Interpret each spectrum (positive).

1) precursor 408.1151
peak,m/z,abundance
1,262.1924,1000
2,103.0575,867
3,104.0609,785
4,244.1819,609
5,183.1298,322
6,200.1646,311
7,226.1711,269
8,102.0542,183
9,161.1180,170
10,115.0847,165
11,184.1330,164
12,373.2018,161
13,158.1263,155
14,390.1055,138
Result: Neutral losses: H2O to 390.1055. Retention time: 8.7 min.

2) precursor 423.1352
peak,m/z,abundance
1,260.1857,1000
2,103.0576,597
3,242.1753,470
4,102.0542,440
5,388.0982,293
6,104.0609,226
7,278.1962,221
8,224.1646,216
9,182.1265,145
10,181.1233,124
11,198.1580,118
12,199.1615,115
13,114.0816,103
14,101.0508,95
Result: Neutral losses: H2O + NH3 to 388.0982. Retention time: 8.7 min.

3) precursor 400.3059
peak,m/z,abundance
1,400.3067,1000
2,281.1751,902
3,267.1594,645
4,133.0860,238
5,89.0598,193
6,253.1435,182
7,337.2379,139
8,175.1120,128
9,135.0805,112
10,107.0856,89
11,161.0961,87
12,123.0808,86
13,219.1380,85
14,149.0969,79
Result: Ion C22H42NO5+, likely [M+NH4]+ of C22H38O5; structure open. Retention time: 8.8 min.

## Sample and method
Source given for the study: environmental samples
MS platform: Q Exactive
Study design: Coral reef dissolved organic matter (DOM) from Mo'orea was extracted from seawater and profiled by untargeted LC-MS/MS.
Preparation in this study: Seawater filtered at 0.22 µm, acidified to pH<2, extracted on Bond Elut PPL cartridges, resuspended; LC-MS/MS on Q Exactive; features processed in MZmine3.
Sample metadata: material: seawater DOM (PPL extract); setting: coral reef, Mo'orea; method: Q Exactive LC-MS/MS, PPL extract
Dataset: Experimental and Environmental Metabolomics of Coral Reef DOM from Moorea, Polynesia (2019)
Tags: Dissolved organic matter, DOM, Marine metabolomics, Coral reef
